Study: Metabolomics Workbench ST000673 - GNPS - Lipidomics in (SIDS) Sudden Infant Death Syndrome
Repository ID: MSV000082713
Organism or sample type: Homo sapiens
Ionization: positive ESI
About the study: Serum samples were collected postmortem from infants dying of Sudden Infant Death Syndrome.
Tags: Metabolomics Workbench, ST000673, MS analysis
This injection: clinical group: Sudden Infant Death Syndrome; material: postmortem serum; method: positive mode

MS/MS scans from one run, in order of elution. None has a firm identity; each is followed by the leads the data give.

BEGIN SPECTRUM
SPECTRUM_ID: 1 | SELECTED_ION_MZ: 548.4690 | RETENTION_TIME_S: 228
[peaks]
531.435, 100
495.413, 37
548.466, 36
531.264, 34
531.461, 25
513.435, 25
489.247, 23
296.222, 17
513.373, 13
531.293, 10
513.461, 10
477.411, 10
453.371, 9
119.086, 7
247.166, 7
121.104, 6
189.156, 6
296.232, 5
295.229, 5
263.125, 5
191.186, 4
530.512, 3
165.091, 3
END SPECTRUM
Losses from the precursor: H2O + NH3 to 513.435. Low-mass fragments fit 119.086 C9H11+.

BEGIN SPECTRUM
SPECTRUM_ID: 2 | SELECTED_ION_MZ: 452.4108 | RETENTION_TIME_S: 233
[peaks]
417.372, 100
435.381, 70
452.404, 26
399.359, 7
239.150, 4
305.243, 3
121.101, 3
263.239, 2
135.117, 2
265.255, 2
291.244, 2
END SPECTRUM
Fragments: 435.381 C28H51O3+, 417.372 C28H49O2+. Ion C28H54NO3+, likely [M+NH4]+ of C28H50O3; structure open. Confidence 0.75.
Structure candidates for C28H50O3 [M+NH4]+, most likely first: 40% 15-(5-nonylfuran-2-yl)pentadecanoic acid, CCCCCCCCCc1ccc(CCCCCCCCCCCCCCC(=O)O)o1; 60% not listed

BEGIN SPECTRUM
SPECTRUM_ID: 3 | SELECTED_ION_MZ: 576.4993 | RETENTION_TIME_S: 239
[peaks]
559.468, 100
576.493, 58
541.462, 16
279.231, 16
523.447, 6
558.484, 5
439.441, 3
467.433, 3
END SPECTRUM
Losses from the precursor: H2O + NH3 to 541.462. Formula candidates: C36H66NO4+, score 0.67. Top candidate: [M+NH4]+ of C36H62O4.

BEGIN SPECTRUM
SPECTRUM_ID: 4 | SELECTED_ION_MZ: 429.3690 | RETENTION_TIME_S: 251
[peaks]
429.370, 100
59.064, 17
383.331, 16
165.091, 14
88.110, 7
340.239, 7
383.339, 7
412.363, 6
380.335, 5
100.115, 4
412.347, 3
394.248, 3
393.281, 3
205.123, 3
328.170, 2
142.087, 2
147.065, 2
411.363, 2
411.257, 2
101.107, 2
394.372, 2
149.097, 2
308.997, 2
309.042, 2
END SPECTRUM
The ion is C24H49N2O4+. This ion alone may not settle the call.

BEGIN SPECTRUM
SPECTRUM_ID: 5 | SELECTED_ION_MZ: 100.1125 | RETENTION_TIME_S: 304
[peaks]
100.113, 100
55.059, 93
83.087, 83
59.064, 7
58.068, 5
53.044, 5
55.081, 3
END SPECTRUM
Losses from the precursor: NH3 to 83.087. The ion is C6H14N+.

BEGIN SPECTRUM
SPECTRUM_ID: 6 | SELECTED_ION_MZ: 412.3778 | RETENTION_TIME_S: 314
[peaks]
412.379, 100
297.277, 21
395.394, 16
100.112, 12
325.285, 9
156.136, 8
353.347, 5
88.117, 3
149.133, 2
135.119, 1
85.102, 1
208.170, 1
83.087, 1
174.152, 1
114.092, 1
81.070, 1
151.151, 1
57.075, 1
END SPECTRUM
Low-mass fragments fit 149.133 C11H17+, 114.092 C6H12NO+, 100.112 C6H14N+, 85.102 C6H13+.

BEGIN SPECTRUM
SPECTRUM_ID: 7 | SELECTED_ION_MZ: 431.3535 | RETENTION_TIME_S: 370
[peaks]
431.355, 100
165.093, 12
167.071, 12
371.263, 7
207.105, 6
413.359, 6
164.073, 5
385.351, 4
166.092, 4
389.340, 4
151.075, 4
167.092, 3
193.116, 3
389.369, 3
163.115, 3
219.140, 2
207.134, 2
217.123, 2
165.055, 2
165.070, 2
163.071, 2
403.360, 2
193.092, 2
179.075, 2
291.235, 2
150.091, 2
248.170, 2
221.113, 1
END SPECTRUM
Losses from the precursor: CO to 403.360.

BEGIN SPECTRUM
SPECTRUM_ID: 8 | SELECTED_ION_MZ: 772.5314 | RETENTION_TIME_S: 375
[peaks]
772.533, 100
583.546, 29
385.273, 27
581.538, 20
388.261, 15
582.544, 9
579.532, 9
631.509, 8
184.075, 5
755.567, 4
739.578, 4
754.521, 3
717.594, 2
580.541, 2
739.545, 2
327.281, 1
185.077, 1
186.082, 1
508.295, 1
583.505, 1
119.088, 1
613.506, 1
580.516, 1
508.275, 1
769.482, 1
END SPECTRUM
Fragments: 754.521 C45H73NO6P+, 583.546 C40H71O2+, 579.532 C37H71O4+. Tentative composition C45H75NO7P+. Confidence 0.67.

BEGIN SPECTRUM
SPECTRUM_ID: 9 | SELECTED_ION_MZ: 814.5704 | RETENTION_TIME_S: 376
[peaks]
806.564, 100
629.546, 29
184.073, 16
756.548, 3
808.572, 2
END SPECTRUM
Tentative composition C46H82NNaO7P+. This ion alone may not settle the call. Some main peaks are unassigned, so the spectrum may be mixed.

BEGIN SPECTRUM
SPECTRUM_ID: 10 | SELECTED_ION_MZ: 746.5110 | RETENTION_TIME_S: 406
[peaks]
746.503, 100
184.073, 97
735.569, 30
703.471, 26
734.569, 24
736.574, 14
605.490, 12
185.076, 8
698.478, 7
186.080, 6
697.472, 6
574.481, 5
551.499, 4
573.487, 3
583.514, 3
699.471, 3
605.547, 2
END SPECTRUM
Losses from the precursor: C2H8NO4P to 605.490. Tentative composition C41H74NNaO7P+. Likely class: Glycerophospholipids. Confidence 0.61.

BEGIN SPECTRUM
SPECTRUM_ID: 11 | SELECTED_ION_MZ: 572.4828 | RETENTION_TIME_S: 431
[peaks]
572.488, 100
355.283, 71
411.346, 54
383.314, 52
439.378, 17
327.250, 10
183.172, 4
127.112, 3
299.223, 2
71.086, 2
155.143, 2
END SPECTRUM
Ion C33H66NO6+, likely [M+NH4]+ of C33H62O6; structure open. Likely class: Glycerolipids. Confidence 0.97.

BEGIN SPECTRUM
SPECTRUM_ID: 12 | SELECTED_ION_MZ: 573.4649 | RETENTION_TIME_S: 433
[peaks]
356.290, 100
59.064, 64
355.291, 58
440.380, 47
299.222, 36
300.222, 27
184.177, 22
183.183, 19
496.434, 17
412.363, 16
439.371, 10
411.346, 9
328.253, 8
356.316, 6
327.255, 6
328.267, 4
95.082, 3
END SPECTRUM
Tentative composition C35H66KO3+. This ion alone may not settle the call.

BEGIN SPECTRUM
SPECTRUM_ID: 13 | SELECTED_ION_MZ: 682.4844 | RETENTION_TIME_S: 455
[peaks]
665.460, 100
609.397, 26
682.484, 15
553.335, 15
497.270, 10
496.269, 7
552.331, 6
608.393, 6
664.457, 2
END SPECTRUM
Losses from the precursor: NH3 to 665.460. Tentative composition C42H67NO4P+. The selected precursor is its M+2 isotope peak. Confidence 0.60.

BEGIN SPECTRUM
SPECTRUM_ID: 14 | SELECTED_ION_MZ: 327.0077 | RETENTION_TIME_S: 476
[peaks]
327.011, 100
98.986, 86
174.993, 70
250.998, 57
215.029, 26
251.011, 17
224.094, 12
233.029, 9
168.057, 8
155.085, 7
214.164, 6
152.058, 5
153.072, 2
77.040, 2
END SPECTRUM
The ion is C9H19Cl3O4P+. A better scan would help confirm this.

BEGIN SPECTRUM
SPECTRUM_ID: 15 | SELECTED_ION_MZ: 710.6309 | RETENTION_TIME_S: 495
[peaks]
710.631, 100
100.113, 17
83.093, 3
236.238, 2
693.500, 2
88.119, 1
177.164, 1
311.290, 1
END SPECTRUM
Low-mass fragments fit 100.113 C6H14N+. Formula candidates: C43H84NO6+, score 0.39.

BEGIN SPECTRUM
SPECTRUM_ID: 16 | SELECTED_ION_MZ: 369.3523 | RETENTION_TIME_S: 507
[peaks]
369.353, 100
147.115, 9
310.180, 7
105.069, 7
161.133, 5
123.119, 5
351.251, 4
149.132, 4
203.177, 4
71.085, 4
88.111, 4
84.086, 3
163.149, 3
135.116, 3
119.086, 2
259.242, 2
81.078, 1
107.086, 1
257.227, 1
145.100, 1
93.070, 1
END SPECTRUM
Main product ions: 161.133 C12H17+, 105.069 C8H9+. Tentative composition C27H45+. Possibly formed in the source.

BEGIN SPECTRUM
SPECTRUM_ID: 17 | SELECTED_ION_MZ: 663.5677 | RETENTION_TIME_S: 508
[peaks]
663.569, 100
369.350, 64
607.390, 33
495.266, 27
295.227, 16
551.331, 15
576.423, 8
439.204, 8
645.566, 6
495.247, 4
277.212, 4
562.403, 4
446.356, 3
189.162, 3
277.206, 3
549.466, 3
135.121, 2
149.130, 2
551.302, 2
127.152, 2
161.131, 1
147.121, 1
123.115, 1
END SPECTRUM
Ion C45H75O3+, likely [M+H]+ of C45H74O3; structure open.

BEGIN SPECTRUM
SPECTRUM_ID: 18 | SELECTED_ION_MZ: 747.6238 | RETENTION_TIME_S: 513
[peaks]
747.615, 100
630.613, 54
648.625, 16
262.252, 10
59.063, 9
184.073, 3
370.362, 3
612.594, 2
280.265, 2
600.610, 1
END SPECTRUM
Formula candidates: C45H83N2O6+, score 0.09.

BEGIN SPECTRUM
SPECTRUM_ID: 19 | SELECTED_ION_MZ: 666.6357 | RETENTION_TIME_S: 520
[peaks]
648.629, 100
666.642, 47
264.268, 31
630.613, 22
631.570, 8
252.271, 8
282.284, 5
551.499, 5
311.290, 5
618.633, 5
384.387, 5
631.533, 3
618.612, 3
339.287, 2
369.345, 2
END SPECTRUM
Losses from the precursor: H2O to 648.629, 2 H2O to 630.613. Formula candidates: C42H84NO4+, score 0.91. Top candidate: [M+H]+ of C42H83NO4. If C42H84NO4+: fragments: 648.629 C42H82NO3+, 551.499 C35H67O4+, 264.268 C18H34N+. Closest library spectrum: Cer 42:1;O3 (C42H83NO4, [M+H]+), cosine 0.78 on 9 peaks; too weak to name it.
